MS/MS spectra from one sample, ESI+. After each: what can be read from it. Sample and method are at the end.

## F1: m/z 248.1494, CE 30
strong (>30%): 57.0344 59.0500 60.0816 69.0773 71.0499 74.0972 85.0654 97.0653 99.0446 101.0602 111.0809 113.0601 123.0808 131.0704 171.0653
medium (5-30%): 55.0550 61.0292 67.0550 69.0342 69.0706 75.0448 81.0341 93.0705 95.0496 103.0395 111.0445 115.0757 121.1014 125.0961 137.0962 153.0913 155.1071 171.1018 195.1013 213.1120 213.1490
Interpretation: Assigned ions: 101.0602 C5H9O2+, 59.0500 C3H7O+. Ion formula probably C11H22NO5+. tR 10.1 min.

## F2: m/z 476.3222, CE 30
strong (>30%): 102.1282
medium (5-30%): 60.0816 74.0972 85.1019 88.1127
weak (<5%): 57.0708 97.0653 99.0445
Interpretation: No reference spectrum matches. Formula candidates: C24H46NO8+ (score 0.89, explains 82%). Small ions: 102.1282 C6H16N+, 88.1127 C5H14N+, 85.1019 C6H13+, 74.0972 C4H12N+. tR 10.1 min.

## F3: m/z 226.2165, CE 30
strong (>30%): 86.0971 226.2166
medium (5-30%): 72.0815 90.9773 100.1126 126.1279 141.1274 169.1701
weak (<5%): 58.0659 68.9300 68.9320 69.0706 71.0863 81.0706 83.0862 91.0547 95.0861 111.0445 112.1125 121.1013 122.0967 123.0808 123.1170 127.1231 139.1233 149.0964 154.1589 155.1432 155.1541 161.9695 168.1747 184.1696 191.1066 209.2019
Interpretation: Likely formula C14H27NO ([M+H]+, ion C14H28NO+). tR 10.2 min.

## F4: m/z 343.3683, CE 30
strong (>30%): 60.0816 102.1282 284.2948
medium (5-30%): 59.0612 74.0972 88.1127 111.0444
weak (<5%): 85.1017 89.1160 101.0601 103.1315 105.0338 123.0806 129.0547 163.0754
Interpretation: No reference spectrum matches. Formula: undetermined. Precursor loses C3H9N to 284.2948. Small ions: 111.0444 C6H7O2+, 102.1282 C6H16N+, 88.1127 C5H14N+, 74.0972 C4H12N+. tR 10.3 min.

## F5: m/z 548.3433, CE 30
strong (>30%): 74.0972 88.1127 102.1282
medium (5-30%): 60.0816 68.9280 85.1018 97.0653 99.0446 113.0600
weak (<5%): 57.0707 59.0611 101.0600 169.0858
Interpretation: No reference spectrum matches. Formula candidates: C27H50NO10+ (score 0.74, explains 76%). Small ions: 113.0600 C6H9O2+, 102.1282 C6H16N+, 99.0446 C5H7O2+, 97.0653 C6H9O+, 88.1127 C5H14N+, 85.1018 C6H13+, 74.0972 C4H12N+. tR 10.2 min.

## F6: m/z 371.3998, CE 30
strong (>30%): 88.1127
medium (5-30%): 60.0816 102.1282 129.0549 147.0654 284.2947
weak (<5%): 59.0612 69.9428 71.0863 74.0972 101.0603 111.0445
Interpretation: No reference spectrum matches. Formula candidates: C23H51N2O+ (score 0.67, explains 54%). Small ions: 102.1282 C6H16N+, 88.1127 C5H14N+. tR 10.1 min.

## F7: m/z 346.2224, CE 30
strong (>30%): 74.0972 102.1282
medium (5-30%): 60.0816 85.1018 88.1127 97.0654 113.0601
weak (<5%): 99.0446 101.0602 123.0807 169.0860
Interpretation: Ion formula probably C17H32NO6+. The spectrum may be mixed. tR 10.2 min.

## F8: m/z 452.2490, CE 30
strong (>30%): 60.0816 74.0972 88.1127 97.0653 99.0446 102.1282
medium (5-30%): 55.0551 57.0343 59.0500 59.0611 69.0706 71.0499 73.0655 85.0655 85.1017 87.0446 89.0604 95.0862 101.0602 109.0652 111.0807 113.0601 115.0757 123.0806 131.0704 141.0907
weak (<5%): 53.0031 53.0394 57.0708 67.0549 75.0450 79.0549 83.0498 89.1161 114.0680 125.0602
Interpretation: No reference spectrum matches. Formula: undetermined. Small ions: 113.0601 C6H9O2+, 111.0807 C7H11O+, 102.1282 C6H16N+, 101.0602 C5H9O2+, 99.0446 C5H7O2+, 97.0653 C6H9O+, 88.1127 C5H14N+, 74.0972 C4H12N+. tR 10.2 min.

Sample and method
Source: Homo sapiens
Acquired on: Thermo Q Exactive Orbitrap
Extract: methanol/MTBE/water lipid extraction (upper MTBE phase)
Strain: MiaPaCa-2
Material: pancreatic cancer cells
Sample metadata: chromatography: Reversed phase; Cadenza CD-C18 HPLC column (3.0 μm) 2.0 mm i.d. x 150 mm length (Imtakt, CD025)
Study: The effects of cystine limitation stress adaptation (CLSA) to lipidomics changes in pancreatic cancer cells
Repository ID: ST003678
